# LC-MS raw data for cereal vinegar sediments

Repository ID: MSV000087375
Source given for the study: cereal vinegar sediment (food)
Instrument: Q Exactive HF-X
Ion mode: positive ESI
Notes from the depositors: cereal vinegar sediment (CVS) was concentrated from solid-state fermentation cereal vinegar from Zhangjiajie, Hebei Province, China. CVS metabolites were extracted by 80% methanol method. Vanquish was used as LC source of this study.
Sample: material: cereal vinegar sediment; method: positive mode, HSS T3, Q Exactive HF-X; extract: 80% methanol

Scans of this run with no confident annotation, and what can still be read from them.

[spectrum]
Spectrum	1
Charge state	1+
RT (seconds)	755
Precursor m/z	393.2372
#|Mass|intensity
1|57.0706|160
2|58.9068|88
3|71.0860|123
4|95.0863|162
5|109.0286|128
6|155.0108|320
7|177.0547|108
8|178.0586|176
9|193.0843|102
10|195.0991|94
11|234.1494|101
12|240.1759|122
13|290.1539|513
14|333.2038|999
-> Small ions: 109.0286 C6H5O2+, 95.0863 C7H11+, 71.0860 C5H11+, 57.0706 C4H9+. No confident formula. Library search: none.

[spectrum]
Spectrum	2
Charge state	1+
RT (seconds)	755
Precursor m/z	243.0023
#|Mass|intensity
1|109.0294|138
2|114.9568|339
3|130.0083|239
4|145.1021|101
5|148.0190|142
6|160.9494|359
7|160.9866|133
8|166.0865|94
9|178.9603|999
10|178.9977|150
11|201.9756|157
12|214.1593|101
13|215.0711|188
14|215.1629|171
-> No confident formula. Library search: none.

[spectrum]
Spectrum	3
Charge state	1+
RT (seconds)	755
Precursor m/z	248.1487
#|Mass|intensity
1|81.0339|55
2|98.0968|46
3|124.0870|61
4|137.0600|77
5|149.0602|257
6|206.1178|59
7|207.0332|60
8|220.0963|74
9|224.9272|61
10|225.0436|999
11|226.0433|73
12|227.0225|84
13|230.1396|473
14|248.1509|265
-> Likely siloxane background ion. Estimated probability 0.95.

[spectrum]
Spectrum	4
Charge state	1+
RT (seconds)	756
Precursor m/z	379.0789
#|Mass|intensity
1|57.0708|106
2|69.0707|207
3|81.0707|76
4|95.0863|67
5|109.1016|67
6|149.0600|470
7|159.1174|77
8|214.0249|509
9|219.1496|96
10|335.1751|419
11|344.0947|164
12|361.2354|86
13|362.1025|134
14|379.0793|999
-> Tentative composition C19H16NaO7+. Estimated probability 0.60.
Fragment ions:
- 379.0793 precursor
- 214.0249 C10H7NaO4+•
- 149.0600 C9H9O2+
- 95.0863 C7H11+
- 81.0707 C6H9+
- 69.0707 C5H9+
- 57.0708 C4H9+

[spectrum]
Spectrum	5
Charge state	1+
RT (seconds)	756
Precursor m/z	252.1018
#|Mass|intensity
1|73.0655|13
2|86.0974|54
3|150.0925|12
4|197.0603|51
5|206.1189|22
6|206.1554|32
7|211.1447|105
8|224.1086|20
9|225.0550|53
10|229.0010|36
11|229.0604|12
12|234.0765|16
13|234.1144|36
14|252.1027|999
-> Precursor loses CO to 224.1086. Small ions: 150.0925 C9H12NO+, 86.0974 C5H12N+, 73.0655 C4H9O+. No confident formula. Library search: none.

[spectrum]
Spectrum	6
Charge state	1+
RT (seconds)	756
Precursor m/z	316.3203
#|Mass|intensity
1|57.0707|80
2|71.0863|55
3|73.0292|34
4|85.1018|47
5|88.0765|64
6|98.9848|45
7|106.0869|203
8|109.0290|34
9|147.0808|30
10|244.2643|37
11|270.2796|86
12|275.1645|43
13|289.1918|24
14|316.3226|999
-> Tentative composition C19H42NO2+. Estimated probability 0.81.
Fragment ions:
- 316.3226 precursor
- 270.2796 C17H36NO+
- 244.2643 C15H34NO+
- 106.0869 C4H12NO2+
- 88.0765 C4H10NO+
- 85.1018 C6H13+
- 73.0292 C3H5O2+
- 71.0863 C5H11+
- 57.0707 C4H9+
Structure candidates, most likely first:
- 0.15 2-[2-hydroxyethyl(pentadecyl)amino]ethanol, CCCCCCCCCCCCCCCN(CCO)CCO as [M+H]+
- 0.13 FA 19:0, CCCCCCCCCCCCCCCCCCC(=O)O as [M+NH4]+
- 0.11 Methyl stearate, CCCCCCCCCCCCCCCCCC(=O)OC as [M+NH4]+
- 0.61 not listed

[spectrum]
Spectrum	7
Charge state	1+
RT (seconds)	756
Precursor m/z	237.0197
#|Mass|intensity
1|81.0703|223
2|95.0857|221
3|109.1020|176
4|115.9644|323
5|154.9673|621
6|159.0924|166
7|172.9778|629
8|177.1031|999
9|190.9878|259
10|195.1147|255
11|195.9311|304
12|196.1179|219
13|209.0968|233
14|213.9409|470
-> No confident formula. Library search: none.

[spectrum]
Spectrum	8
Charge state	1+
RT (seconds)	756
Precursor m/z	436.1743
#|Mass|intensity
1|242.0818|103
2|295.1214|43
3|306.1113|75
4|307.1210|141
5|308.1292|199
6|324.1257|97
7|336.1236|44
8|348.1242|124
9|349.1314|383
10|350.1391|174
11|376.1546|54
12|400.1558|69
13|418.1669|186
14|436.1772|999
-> Tentative composition C25H26NO6+. Estimated probability 0.80.
Fragment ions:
- 436.1772 precursor
- 418.1669 C25H24NO5+
- 400.1558 C25H22NO4+
- 376.1546 C23H22NO4+
- 350.1391 C21H20NO4+
- 349.1314 C21H19NO4+•
- 348.1242 C21H18NO4+
- 336.1236 C20H18NO4+
- 324.1257 C19H18NO4+
- 308.1292 C19H18NO3+
- 307.1210 C19H17NO3+•
- 306.1113 C16H18O6+•
- 295.1214 C18H17NO3+•
- 242.0818 C14H12NO3+

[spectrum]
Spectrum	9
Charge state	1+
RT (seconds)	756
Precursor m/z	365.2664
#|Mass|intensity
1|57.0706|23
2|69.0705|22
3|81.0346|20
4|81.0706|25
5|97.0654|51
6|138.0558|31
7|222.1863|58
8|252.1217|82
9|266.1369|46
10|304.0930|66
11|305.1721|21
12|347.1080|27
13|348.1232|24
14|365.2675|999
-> Tentative composition C20H38NaO4+. This ion alone may not settle the call.

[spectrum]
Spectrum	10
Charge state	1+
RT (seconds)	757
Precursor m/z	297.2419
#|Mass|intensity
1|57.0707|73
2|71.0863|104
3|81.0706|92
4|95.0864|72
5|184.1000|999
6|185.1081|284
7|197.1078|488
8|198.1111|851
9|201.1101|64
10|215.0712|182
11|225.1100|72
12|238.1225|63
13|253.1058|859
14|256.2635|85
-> Tentative composition C18H33O3+. Much of the strong signal is not assigned to this ion.

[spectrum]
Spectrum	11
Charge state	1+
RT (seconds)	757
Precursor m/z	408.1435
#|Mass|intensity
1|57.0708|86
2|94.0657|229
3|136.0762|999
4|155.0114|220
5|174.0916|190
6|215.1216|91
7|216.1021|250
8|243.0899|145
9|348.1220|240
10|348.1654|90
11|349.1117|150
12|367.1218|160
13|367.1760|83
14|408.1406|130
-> Small ions: 136.0762 C8H10NO+, 94.0657 C6H8N+, 57.0708 C4H9+. No confident formula. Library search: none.

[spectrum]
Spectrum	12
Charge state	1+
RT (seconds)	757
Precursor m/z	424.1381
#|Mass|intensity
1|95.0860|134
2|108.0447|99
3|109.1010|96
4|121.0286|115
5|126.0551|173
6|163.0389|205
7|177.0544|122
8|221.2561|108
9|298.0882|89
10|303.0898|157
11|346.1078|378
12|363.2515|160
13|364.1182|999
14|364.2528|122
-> Precursor loses C2H4O2 to 364.1182. Small ions: 109.1010 C8H13+, 108.0447 C6H6NO+, 95.0860 C7H11+. Ranked ion formulas (unconfirmed): C15H26N3O9S+ (score 0.15, explains 82%). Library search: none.

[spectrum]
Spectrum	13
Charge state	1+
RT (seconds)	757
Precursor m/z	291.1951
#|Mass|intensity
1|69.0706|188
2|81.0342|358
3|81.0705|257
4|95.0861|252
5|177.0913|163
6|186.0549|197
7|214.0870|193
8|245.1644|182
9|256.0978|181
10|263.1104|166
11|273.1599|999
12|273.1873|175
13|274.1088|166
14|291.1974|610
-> Ion formula C18H27O3+; adduct and structure open. Estimated probability 0.97.
Fragment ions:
- 291.1974 precursor
- 273.1873 C18H25O2+
- 177.0913 C11H13O2+
- 95.0861 C7H11+
- 81.0705 C6H9+
- 81.0342 C5H5O+
- 69.0706 C5H9+

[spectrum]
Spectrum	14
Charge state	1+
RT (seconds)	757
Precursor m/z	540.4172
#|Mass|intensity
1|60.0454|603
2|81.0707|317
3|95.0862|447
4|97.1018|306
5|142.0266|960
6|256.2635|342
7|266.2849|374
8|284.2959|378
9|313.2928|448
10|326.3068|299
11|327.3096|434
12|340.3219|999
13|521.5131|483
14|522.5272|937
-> Tentative composition C31H59NO4P+.

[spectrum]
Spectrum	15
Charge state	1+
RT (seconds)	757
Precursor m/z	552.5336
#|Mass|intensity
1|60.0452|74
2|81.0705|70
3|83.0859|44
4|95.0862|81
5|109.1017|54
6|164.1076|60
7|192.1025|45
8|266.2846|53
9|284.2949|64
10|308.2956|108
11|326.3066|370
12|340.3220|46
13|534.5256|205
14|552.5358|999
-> Tentatively the lipid Cer 35:0;O3 (C35H71NO4, [M+H-H2O]+). Estimated probability 0.54.
Fragment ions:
- 552.5358 precursor
- 534.5256 C35H68NO2+
- 340.3220 C21H42NO2+
- 326.3066 C20H40NO2+
- 308.2956 C20H38NO+
- 266.2846 C18H36N+
- 164.1076 C10H14NO+
- 109.1017 C8H13+
- 95.0862 C7H11+
- 83.0859 C6H11+
- 81.0705 C6H9+
- 60.0452 C2H6NO+

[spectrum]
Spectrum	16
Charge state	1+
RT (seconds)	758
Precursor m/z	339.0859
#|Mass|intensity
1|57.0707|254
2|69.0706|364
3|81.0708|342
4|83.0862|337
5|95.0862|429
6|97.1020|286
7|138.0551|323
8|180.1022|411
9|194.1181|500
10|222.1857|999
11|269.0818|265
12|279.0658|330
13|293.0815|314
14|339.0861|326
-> Tentative composition C19H15O6+.

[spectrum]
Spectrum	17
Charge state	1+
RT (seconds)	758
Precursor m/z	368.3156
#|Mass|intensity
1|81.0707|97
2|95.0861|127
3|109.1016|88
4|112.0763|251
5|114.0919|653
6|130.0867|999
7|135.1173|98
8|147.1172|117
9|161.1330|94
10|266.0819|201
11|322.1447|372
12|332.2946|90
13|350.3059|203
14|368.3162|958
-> C22H42NO3+; most likely C22H41NO3 as [M+H]+. No structure assigned. Estimated probability 0.82.
Fragment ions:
- 368.3162 precursor
- 350.3059 C22H40NO2+
- 161.1330 C12H17+
- 147.1172 C11H15+
- 135.1173 C10H15+
- 130.0867 C6H12NO2+
- 114.0919 C6H12NO+
- 112.0763 C6H10NO+
- 109.1016 C8H13+
- 95.0861 C7H11+
- 81.0707 C6H9+

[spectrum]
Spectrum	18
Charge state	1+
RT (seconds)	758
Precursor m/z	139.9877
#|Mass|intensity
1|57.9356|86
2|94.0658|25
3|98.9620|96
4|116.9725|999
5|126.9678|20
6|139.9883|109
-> Likely inorganic or metal-containing ion. Estimated probability 0.80.

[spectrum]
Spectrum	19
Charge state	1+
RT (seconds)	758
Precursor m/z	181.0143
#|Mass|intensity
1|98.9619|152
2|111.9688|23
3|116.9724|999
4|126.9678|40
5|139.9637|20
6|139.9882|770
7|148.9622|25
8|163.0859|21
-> Likely inorganic or metal-containing ion. Estimated probability 0.80.

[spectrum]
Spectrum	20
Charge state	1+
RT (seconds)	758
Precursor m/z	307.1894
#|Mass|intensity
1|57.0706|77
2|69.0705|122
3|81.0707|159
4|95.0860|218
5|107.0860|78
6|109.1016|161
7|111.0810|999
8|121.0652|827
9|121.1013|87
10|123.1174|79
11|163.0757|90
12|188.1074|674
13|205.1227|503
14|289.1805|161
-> Precursor loses H2O to 289.1805. Small ions: 123.1174 C9H15+, 121.1013 C9H13+, 121.0652 C8H9O+, 111.0810 C7H11O+, 109.1016 C8H13+, 107.0860 C8H11+, 95.0860 C7H11+, 81.0707 C6H9+, 69.0705 C5H9+, 57.0706 C4H9+. No confident formula. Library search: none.

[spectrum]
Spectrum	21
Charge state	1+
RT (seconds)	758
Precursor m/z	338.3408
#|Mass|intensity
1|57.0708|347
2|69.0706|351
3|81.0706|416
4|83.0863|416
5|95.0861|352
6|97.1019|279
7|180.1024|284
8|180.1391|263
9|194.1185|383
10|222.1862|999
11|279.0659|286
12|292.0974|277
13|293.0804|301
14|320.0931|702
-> Tentative composition C22H44NO+. A better scan would help confirm this.

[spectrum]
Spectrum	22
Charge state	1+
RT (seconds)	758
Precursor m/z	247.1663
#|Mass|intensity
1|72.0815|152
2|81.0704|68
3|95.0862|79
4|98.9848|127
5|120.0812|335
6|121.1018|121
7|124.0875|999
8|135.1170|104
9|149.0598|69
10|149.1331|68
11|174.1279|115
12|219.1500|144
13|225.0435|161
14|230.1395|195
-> Tentative composition C12H19N6+. The call may need more than this one scan. Estimated probability 0.75.
Fragment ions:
- 124.0875 C6H10N3+
- 120.0812 C8H10N+
- 95.0862 C7H11+
- 81.0704 C6H9+
- 72.0815 C4H10N+

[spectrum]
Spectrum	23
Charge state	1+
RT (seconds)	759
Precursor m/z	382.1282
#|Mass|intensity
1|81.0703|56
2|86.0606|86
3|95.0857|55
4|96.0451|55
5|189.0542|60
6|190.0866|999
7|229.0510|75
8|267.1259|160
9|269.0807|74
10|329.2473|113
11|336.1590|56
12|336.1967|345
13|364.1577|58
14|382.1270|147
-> Tentative composition C21H20NO6+. A better scan would help confirm this. Estimated probability 0.77.
Fragment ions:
- 382.1270 precursor
- 267.1259 C17H17NO2+•
- 229.0510 C13H9O4+
- 190.0866 C11H12NO2+
- 96.0451 C5H6NO+
- 95.0857 C7H11+
- 86.0606 C4H8NO+
- 81.0703 C6H9+

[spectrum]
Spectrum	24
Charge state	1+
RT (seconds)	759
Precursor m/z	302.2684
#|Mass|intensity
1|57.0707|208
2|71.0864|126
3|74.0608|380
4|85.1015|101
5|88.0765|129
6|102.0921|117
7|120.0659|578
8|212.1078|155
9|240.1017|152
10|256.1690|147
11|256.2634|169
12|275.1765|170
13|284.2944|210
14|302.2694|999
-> [M+H]+ of C17H35NO3; probably CCCCCCCCCCCCCNC(C(=O)O)C(C)O or a near isomer. Estimated probability 0.74.
Fragment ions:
- 302.2694 precursor
- 120.0659 C4H10NO3+
- 102.0921 C5H12NO+
- 88.0765 C4H10NO+
- 85.1015 C6H13+
- 74.0608 C3H8NO+
- 71.0864 C5H11+
- 57.0707 C4H9+
Structure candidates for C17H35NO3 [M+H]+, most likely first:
- 0.16 CCCCCCCCCCCCCNC(C(=O)O)C(C)O
- 0.84 not listed

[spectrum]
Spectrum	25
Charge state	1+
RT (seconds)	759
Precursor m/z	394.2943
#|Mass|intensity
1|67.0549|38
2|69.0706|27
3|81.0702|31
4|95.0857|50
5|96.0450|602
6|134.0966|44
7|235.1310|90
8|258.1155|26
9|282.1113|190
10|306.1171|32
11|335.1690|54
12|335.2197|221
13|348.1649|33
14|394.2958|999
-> Small ions: 134.0966 C9H12N+, 96.0450 C5H6NO+, 95.0857 C7H11+, 81.0702 C6H9+, 67.0549 C5H7+. No confident formula. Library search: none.

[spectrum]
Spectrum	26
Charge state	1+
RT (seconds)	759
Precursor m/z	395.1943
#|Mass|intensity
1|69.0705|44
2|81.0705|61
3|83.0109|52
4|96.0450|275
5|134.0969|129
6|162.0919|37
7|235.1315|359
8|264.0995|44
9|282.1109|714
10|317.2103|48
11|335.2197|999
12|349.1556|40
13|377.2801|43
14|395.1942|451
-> Small ions: 134.0969 C9H12N+, 96.0450 C5H6NO+, 81.0705 C6H9+. No confident formula. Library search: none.

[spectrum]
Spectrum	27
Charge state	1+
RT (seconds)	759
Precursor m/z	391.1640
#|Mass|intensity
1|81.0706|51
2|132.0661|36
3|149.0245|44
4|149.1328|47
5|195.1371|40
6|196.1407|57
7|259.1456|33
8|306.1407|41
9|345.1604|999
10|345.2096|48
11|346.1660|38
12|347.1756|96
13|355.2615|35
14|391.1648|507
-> Precursor loses CH2O2 to 345.1604. Small ions: 81.0706 C6H9+. Ranked ion formulas (unconfirmed): C23H23N2O4+ (score 0.34, explains 70%). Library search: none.

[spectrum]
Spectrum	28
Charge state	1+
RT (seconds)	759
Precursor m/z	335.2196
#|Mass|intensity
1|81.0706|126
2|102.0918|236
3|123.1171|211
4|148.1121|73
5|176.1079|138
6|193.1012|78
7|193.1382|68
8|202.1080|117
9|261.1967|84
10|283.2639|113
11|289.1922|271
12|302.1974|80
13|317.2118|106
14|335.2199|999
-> Small ions: 123.1171 C9H15+, 102.0918 C5H12NO+, 81.0706 C6H9+. No confident formula. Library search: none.

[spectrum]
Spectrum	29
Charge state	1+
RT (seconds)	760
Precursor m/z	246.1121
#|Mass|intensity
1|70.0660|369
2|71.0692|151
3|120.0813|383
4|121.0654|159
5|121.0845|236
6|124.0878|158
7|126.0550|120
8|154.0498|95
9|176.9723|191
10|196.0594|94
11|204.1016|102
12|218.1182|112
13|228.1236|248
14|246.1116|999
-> Precursor loses CO to 218.1182, C2H2O to 204.1016. Small ions: 124.0878 C6H10N3+, 121.0654 C8H9O+, 120.0813 C8H10N+, 70.0660 C4H8N+. No confident formula. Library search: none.
